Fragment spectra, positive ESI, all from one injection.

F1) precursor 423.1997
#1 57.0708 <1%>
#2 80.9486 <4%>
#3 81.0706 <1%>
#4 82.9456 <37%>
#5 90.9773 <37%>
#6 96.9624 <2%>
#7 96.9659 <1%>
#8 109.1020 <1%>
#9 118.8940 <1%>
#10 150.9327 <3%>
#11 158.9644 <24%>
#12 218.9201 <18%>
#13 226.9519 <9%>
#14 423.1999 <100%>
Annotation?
Composition C20H32NaO8+; not identified further. Another ion of the same compound would help confirm this. Much of the strong signal is not assigned to this ion. The spectrum may be mixed. Retention time: 1951 s. CE 27.5.

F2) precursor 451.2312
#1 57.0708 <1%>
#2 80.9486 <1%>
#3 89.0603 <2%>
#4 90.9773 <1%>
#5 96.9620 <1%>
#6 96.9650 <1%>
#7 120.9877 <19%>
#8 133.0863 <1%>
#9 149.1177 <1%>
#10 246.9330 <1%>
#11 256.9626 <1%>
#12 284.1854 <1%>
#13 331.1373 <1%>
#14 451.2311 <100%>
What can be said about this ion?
Composition C22H36NaO8+; not identified further. Another ion of the same compound would help confirm this. Retention time: 1951 s. CE 27.5.

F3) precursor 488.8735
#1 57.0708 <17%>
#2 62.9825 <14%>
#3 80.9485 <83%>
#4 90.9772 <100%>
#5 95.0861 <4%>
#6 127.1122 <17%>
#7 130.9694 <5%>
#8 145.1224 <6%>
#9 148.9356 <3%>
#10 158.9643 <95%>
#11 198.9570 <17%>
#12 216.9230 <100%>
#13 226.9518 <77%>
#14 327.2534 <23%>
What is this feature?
Likely inorganic or metal-containing ion. Retention time: 1951 s. CE 27.5.

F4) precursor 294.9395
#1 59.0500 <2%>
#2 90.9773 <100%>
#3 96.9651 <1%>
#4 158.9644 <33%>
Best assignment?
Likely inorganic or metal-containing ion. A better scan would help confirm this. Retention time: 1952 s. CE 27.5.

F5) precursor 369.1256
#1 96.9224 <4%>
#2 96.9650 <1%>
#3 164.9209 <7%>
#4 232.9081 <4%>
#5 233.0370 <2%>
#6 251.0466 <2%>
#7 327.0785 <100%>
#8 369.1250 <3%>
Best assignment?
Precursor loses C3H6 to 327.0785. Tentatively 2-Isopropylphenyl diphenyl phosphate, CC(C)c1ccccc1OP(=O)(Oc1ccccc1)Oc1ccccc1 (C21H21O4P, [M+H]+). Retention time: 1953 s. CE 27.5.
Ranked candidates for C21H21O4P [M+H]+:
  2-Isopropylphenyl diphenyl phosphate, CC(C)c1ccccc1OP(=O)(Oc1ccccc1)Oc1ccccc1, p=0.56
  diphenyl (4-propan-2-ylphenyl) phosphate, CC(C)c1ccc(OP(=O)(Oc2ccccc2)Oc2ccccc2)cc1, p=0.16
  other, p=0.28

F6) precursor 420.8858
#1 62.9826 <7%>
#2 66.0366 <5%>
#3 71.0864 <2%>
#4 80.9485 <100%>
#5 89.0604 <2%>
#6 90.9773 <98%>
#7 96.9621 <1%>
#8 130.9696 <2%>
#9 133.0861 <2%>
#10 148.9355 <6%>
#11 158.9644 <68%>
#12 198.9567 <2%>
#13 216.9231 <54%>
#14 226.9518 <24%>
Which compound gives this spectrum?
Likely inorganic or metal-containing ion. Retention time: 1954 s. CE 27.5.

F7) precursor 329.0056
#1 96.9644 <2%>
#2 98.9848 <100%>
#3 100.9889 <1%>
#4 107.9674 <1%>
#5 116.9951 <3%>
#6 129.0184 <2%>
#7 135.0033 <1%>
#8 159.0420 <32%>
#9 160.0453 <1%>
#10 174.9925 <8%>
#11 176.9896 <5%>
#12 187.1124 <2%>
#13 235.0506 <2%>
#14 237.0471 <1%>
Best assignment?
Ion formula probably C9H19Cl3O4P+. The selected precursor is its M+2 isotope peak. Retention time: 1955 s. CE 27.5.

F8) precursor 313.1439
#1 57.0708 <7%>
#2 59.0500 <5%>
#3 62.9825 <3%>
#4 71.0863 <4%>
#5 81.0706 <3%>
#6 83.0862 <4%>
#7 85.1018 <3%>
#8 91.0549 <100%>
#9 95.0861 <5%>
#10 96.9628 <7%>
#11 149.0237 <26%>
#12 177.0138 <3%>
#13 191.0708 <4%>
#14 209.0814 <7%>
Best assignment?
Fragments: 209.0814 C11H13O4+, 149.0237 C8H5O3+, 91.0549 C7H7+, 57.0708 C4H9+. [M+H]+ of C19H20O4; probably Benzyl butyl phthalate, CCCCOC(=O)c1ccccc1C(=O)OCc1ccccc1 or a near isomer. Retention time: 1955 s. CE 27.5.
Ranked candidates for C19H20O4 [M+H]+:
  Benzyl butyl phthalate, CCCCOC(=O)c1ccccc1C(=O)OCc1ccccc1, p=0.90
  other, p=0.10

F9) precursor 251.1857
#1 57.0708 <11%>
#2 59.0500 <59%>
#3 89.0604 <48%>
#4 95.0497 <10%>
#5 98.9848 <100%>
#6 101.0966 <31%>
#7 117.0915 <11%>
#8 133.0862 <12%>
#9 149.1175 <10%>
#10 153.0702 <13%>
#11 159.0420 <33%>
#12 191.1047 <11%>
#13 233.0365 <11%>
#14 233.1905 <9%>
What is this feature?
Fragment formulas: 133.0862 C6H13O3+, 101.0966 C6H13O+, 89.0604 C4H9O2+, 59.0500 C3H7O+. Ion C12H27O5+, likely [M+H]+ of C12H26O5; structure open. The spectrum may be mixed. Retention time: 1956 s. CE 27.5.
Ranked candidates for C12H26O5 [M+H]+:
  Tetrapropylene glycol, CC(O)COC(C)COC(C)COC(C)CO, p=0.31
  1-[2-[2-(2-hydroxypropoxy)propoxy]propoxy]propan-2-ol, CC(O)COCC(C)OCC(C)OCC(C)O, p=0.06
  3-[3-[3-(3-hydroxypropoxy)propoxy]propoxy]propan-1-ol, OCCCOCCCOCCCOCCCO, p=0.05
  CC(O)COC(C)COCC(C)OCC(C)O, p=0.03
  other, p=0.55

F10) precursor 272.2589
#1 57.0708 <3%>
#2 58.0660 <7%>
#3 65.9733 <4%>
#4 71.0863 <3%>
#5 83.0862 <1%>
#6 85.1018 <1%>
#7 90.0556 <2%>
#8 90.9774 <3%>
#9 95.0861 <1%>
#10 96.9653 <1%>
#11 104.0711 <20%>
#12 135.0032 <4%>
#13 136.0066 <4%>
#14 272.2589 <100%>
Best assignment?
Peaks explained: 104.0711 C4H10NO2+, 71.0863 C5H11+, 58.0660 C3H8N+, 57.0708 C4H9+. Tentatively 2-(Dodecyldimethylammonio)acetate, CCCCCCCCCCCC[N+](C)(C)CC(=O)[O-] or a related isomer (C16H33NO2, [M+H]+). Retention time: 1956 s. CE 27.5.
Ranked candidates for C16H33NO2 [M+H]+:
  2-(Dodecyldimethylammonio)acetate, CCCCCCCCCCCC[N+](C)(C)CC(=O)[O-], p=0.70
  other, p=0.30

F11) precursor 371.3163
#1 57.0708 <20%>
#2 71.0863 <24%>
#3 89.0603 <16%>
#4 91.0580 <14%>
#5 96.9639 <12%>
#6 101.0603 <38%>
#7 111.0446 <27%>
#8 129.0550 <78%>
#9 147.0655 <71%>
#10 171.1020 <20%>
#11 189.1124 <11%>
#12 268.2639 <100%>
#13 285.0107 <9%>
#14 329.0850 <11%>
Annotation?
Main product ions: 147.0655 C6H11O4+, 129.0550 C6H9O3+, 111.0446 C6H7O2+, 101.0603 C5H9O2+. Tentatively Di(2-ethylhexyl) adipate, CCCCC(CC)COC(=O)CCCCC(=O)OCC(CC)CCCC (C22H42O4, [M+H]+). Retention time: 1956 s. CE 27.5.
Ranked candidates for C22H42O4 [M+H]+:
  Di(2-ethylhexyl) adipate, CCCCC(CC)COC(=O)CCCCC(=O)OCC(CC)CCCC, p=0.67
  Dioctyl adipate, CCCCCCCCOC(=O)CCCCC(=O)OCCCCCCCC, p=0.08
  other, p=0.25

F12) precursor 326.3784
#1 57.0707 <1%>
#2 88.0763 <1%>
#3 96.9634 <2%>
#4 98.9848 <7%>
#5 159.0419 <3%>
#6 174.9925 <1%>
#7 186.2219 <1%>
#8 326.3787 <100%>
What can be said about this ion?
Fragment formulas: 186.2219 C12H28N+, 57.0707 C4H9+. Ion formula probably C22H48N+. Retention time: 1957 s. CE 27.5.

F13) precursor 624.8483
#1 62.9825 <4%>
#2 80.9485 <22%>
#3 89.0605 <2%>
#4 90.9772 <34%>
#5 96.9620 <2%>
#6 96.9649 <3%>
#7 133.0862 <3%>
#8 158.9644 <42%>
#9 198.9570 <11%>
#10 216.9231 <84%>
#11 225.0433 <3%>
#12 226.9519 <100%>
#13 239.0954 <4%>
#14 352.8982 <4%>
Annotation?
Likely inorganic or metal-containing ion. Retention time: 1958 s. CE 27.5.

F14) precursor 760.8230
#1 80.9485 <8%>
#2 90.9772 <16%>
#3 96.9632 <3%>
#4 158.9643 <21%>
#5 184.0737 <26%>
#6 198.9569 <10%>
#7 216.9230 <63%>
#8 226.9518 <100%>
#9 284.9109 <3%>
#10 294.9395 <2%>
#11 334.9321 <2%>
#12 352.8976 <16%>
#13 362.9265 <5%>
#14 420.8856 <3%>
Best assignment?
Probably not a sample metabolite as such: salt cluster ion, C10H10O20ClNa12+. Retention time: 1959 s. CE 27.5.

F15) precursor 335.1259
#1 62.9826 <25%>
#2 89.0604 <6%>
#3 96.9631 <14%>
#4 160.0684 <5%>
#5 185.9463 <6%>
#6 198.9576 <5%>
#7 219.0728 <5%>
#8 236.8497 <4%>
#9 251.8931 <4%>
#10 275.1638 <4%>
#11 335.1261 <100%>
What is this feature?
Composition C19H20NaO4+; not identified further. Another ion of the same compound would help confirm this. Retention time: 1961 s. CE 27.5.

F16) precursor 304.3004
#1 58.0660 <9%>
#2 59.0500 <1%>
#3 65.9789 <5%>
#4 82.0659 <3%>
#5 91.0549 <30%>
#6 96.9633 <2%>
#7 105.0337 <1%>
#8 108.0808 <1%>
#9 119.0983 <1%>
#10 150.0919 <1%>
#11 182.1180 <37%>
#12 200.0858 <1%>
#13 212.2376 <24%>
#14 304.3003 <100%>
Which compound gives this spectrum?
Peaks explained: 212.2376 C14H30N+, 91.0549 C7H7+. [M]+ of C21H38N: Benzododecinium, CCCCCCCCCCCC[N+](C)(C)Cc1ccccc1, or an isomer much like it. Retention time: 1962 s. CE 27.5.
Ranked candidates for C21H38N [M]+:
  Benzododecinium, CCCCCCCCCCCC[N+](C)(C)Cc1ccccc1, p=0.97
  other, p=0.03

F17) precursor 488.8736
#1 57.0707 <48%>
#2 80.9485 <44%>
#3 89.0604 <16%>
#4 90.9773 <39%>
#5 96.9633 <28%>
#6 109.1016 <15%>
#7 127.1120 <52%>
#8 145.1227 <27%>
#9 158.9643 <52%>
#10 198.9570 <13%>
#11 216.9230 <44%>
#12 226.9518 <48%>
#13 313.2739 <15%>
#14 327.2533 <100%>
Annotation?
Probably not a sample metabolite as such: salt cluster ion, C6O6ClF9Na5+. Retention time: 1964 s. CE 27.5.

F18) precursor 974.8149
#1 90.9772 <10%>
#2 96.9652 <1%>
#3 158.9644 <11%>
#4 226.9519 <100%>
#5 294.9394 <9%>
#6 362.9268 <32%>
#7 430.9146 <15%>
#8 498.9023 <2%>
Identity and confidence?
Probably not a sample metabolite as such: salt cluster ion, C14H10O24F6Na13+. Retention time: 1965 s. CE 27.5.

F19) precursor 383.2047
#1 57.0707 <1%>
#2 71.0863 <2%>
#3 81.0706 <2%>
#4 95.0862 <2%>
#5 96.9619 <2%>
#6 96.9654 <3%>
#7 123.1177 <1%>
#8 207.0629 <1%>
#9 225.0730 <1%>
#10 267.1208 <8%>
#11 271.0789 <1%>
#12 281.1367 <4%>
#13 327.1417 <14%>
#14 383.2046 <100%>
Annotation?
Precursor loses C4H8 to 327.1417. Fragments: 327.1417 C14H24NaO7+, 267.1208 C12H20NaO5+. [M+Na]+ of C18H32O7, probably Tributyl citrate, CCCCOC(=O)CC(O)(CC(=O)OCCCC)C(=O)OCCCC. Likely class: Carboxylic acids and derivatives. Retention time: 1965 s. CE 27.5.
Ranked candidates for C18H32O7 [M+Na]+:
  Tributyl citrate, CCCCOC(=O)CC(O)(CC(=O)OCCCC)C(=O)OCCCC, p=0.87
  tris(2-methylpropyl) 2-hydroxypropane-1,2,3-tricarboxylate, CC(C)COC(=O)CC(O)(CC(=O)OCC(C)C)C(=O)OCC(C)C, p=0.06
  other, p=0.07

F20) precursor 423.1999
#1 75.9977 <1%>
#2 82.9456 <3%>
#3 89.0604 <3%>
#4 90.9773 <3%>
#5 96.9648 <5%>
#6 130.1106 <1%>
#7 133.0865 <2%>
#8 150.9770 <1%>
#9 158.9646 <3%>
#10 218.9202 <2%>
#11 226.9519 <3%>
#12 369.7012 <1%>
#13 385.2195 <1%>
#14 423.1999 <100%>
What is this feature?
Composition C20H32NaO8+; not identified further. Another ion of the same compound would help confirm this. Retention time: 1966 s. CE 27.5.

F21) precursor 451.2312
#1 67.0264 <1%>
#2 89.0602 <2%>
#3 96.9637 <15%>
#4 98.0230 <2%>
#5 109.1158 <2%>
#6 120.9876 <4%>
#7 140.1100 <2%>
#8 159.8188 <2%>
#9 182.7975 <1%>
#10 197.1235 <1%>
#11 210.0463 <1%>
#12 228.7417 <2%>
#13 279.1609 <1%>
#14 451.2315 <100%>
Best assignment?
Ion formula probably C22H36NaO8+. Another ion of the same compound would help confirm this. Retention time: 1966 s. CE 27.5.

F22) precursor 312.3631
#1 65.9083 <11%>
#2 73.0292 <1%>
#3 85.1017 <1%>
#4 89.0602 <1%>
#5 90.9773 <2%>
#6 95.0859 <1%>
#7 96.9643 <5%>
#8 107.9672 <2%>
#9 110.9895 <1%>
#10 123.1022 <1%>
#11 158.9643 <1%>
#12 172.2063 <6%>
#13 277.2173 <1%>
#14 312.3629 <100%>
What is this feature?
Ion formula probably C21H46N+. A better scan would help confirm this. Retention time: 1968 s. CE 27.5.

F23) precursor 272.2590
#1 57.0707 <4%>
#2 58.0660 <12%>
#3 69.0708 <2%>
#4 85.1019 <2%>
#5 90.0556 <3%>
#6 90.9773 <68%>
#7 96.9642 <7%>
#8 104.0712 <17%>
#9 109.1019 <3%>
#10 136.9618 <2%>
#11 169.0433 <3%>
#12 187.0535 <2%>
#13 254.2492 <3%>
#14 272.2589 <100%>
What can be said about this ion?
Main product ions: 254.2492 C16H32NO+, 104.0712 C4H10NO2+, 58.0660 C3H8N+, 57.0707 C4H9+. Ion C16H34NO2+, likely [M+H]+ of C16H33NO2; structure open. Retention time: 1969 s. CE 27.5.

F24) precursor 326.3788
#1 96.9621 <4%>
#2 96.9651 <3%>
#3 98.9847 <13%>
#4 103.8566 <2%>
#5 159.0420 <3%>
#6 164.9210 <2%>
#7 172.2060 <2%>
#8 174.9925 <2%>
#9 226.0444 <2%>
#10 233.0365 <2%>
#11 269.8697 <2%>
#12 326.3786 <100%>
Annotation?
Ion formula probably C22H48N+. A better scan would help confirm this. Retention time: 1969 s. CE 27.5.

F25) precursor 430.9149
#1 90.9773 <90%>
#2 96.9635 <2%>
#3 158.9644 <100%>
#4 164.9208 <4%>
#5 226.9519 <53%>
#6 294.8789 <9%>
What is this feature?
Probably not a sample metabolite as such: salt cluster ion, C6H6O12Na7+. Retention time: 1970 s. CE 27.5.

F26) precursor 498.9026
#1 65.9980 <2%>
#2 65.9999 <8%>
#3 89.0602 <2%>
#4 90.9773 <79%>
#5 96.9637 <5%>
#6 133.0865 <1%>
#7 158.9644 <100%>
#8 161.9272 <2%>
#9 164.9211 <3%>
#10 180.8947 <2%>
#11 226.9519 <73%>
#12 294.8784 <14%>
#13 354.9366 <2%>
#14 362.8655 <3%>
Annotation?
Likely inorganic or metal-containing ion. Retention time: 1970 s. CE 27.5.

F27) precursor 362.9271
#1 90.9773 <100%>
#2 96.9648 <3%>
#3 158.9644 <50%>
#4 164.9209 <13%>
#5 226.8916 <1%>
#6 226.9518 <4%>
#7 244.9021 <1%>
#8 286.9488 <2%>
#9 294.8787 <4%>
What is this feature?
Probably not a sample metabolite as such: salt cluster ion, C5H5O10Na6+. Retention time: 1970 s. CE 27.5.

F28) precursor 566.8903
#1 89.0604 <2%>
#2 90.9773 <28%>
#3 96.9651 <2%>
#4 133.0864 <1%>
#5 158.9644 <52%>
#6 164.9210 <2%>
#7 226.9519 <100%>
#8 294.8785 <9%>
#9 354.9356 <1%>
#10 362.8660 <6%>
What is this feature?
Likely inorganic or metal-containing ion. Retention time: 1971 s. CE 27.5.

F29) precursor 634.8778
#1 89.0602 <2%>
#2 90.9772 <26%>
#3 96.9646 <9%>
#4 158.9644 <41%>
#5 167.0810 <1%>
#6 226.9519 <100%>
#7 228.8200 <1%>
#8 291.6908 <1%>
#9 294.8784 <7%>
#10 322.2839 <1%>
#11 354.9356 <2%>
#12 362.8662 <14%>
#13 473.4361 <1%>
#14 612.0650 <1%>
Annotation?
Likely inorganic or metal-containing ion. Retention time: 1971 s. CE 27.5.

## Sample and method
Organism: Homo sapiens
Instrument: Thermo Q Exactive Orbitrap
Clinical group: healthy
Extract: acetonitrile phase (polar lipids)
Material: adipose tissue
Run details: chromatography: Reversed phase; Thermo Accucore C18 (150 x 2.1mm,2.6um); sample source: Abdominal WAT; extraction phase: ACN
Dataset: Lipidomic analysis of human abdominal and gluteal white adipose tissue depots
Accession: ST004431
